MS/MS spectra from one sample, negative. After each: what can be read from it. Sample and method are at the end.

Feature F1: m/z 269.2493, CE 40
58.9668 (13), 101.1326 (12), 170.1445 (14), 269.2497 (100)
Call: Composition C17H33O2-; not identified further. Retention 622 s.

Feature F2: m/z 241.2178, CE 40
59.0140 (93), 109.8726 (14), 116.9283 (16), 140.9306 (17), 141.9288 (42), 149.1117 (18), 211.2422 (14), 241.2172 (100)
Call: C15H29O2-; most likely C15H30O2 as [M-H]-. No structure assigned. The spectrum may be mixed. Retention 628 s.

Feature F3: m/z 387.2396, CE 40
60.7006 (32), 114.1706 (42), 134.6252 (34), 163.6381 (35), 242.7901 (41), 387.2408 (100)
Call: Best ion formula, uncertain: C20H35O7-. Another ion of the same compound would help confirm this. Much of the strong signal is not assigned to this ion. Retention 623 s.

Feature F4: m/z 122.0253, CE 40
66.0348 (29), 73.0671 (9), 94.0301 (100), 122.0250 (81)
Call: C6H4NO2-; most likely C6H5NO2 as [M-H]-. No structure assigned. Retention 631 s.
Peaks: m/z 122.0250 precursor; m/z 94.0301 C5H4NO- (loss of CO); m/z 66.0348 C4H4N- (loss of C2O2)

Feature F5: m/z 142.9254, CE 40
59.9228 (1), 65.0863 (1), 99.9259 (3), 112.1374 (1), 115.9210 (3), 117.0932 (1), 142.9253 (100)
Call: Reads as inorganic or metal-containing ion. Retention 625 s.

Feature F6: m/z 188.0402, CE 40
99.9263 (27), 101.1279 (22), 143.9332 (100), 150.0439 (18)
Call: Reads as inorganic or metal-containing ion. Retention 628 s.

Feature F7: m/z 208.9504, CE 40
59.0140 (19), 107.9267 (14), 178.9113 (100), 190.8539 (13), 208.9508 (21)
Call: Reads as inorganic or metal-containing ion. This scan alone may not settle the call. The spectrum may be mixed. Retention 628 s.

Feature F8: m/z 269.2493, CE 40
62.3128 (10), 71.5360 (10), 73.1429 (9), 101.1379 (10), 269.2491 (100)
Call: Best ion formula, uncertain: C17H33O2-. This scan alone may not settle the call. Retention 632 s.

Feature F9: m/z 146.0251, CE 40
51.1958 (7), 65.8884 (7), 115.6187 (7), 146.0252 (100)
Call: Best ion formula, uncertain: C8H4NO2-. This scan alone may not settle the call. Retention 630 s.

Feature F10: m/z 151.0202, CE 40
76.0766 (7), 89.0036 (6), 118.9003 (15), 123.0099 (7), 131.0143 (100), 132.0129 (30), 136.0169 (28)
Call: Losses from the precursor: HF to 131.0143. Retention 626 s.

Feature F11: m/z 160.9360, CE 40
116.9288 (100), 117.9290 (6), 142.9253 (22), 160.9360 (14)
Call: Reads as inorganic or metal-containing ion. Retention 621 s.

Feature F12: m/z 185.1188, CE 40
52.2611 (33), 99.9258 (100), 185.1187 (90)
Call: Best ion formula, uncertain: C10H17O3-. This scan alone may not settle the call. The spectrum may be mixed. Retention 624 s.

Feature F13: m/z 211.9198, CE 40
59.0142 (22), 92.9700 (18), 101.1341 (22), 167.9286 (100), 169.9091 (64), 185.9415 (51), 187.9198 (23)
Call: Reads as inorganic or metal-containing ion. Retention 626 s.

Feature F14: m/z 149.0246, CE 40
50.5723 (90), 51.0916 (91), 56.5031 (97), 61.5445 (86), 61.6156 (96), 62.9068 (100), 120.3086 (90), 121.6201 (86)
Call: Best ion formula, uncertain: C8H5O3-. This scan alone may not settle the call. Much of the strong signal is not assigned to this ion. Retention 637 s.

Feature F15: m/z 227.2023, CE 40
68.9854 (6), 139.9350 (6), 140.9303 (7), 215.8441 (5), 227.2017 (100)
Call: Composition C14H27O2-; not identified further. Retention 623 s.

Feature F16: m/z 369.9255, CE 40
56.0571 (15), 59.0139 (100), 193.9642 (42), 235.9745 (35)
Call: Reads as inorganic or metal-containing ion. Retention 624 s.

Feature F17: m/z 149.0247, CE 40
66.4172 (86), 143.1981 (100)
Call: Best ion formula, uncertain: C8H5O3-. This scan alone may not settle the call. Much of the strong signal is not assigned to this ion. Retention 626 s.

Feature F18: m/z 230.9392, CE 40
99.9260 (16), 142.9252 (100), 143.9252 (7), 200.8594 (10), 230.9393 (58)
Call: Reads as inorganic or metal-containing ion. The spectrum may be mixed. Retention 625 s.

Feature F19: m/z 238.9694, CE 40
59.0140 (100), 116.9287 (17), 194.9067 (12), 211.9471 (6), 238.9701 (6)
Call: Ranked ion formulas (unconfirmed): C6H7O6S2- (score 0.34, explains 46%). Retention 631 s.

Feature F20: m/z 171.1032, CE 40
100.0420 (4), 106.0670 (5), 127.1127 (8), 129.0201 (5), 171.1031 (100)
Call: Composition C9H15O3-; not identified further. Retention 626 s.

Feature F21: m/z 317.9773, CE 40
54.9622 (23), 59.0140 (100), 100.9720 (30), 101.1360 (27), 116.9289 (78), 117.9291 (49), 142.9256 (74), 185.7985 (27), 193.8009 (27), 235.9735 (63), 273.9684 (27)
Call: Reads as inorganic or metal-containing ion. Retention 628 s.

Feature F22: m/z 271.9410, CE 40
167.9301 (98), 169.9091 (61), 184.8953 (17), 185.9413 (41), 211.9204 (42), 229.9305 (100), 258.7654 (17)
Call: Reads as inorganic or metal-containing ion. Retention 628 s.

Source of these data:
Organism or sample type: Mus musculus
MS platform: Thermo Q Exactive HF hybrid Orbitrap
Sample metadata: material: anterior cingulate cortex; genotype: FMR1 knockout; sample source: Anterior Cingulate Cortex; treatment: KO; chromatography: Reversed phase; Thermo Hypersil GOLD aQ (100 x 2.1mm,1.9um)
Data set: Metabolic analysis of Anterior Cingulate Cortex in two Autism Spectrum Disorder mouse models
